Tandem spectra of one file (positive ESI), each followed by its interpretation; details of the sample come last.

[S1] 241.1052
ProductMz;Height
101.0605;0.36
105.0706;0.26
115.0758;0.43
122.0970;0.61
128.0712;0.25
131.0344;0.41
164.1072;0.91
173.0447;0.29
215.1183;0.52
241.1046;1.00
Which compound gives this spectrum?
By mass alone: 131.0344 C5H7O4+, 122.0970 C8H12N+, 115.0758 C6H11O2+, 105.0706 C8H9+, 101.0605 C5H9O2+. Formula: undetermined. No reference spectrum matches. Retention 5.2 min.

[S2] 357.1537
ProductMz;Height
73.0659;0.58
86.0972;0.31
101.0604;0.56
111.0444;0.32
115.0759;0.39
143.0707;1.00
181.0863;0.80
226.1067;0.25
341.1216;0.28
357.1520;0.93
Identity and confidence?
By mass alone: 115.0759 C6H11O2+, 111.0444 C6H7O2+, 101.0604 C5H9O2+, 86.0972 C5H12N+. Possible markers: 86.0972 (leucine or isoleucine immonium). Formula: undetermined. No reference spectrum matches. Retention 5.2 min.

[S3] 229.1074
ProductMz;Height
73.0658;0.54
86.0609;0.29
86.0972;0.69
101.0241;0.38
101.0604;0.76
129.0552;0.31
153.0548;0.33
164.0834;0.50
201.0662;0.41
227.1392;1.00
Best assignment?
By mass alone: 129.0552 C6H9O3+, 101.0604 C5H9O2+, 101.0241 C4H5O3+, 86.0972 C5H12N+, 86.0609 C4H8NO+. Possible markers: 86.0972 (leucine or isoleucine immonium). Formula: undetermined. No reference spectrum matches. Retention 5.2 min.

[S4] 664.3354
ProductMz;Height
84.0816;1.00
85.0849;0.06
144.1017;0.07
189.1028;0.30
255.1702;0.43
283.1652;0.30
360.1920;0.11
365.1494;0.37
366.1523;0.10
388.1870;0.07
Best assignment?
By mass alone: 84.0816 C5H10N+. Possible markers: 84.0816 (lysine or pipecolate immonium). Formula: undetermined. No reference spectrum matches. Retention 5.3 min.

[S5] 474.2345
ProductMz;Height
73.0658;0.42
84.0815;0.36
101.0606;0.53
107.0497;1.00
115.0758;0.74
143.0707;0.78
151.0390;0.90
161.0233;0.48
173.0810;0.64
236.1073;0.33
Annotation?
By mass alone: 115.0758 C6H11O2+, 107.0497 C7H7O+, 101.0606 C5H9O2+, 84.0815 C5H10N+, 73.0658 C4H9O+. Possible markers: 84.0815 (lysine or pipecolate immonium). Candidate ion formulas, none certain: C22H36NO10+, score 0.24. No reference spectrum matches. Retention 5.2 min.

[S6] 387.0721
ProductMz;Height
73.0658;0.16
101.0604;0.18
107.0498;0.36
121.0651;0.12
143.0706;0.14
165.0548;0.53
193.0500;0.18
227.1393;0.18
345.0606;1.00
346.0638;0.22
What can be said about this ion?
By mass alone: 121.0651 C8H9O+, 107.0498 C7H7O+, 101.0604 C5H9O2+. Formula: undetermined. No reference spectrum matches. Retention 5.3 min.

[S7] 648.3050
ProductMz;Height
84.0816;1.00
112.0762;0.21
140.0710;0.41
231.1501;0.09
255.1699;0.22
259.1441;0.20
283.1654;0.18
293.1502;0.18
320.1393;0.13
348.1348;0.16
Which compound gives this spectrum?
By mass alone: 140.0710 C7H10NO2+, 112.0762 C6H10NO+, 84.0816 C5H10N+. Possible markers: 84.0816 (lysine or pipecolate immonium). Formula: undetermined. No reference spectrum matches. Retention 5.3 min.

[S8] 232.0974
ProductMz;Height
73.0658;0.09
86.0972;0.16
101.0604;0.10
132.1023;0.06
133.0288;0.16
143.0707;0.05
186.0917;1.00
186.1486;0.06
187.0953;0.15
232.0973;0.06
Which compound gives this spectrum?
Likely formula C13H13NO3 ([M+H]+, ion C13H14NO3+). Estimated probability 0.73. Retention 5.2 min.
Peaks:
  m/z 232.0973 C13H14NO3+ precursor
  m/z 186.0917 C12H12NO+ loss of CH2O2
  m/z 133.0288 C8H5O2+ loss of C5H9NO
  m/z 101.0604 C5H9O2+ loss of C8H5NO
  m/z 73.0658 C4H9O+ loss of C9H5NO2

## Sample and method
Organism: Fusarium fujikuroi
Acquired on: Q Exactive
This injection: medium: high-nitrogen ICI medium (60 mM NH4NO3); treatment: conditioned medium of R. solanacearum GMI1000 (ralsolamycin producer); material: culture extract
Project: Fusarium
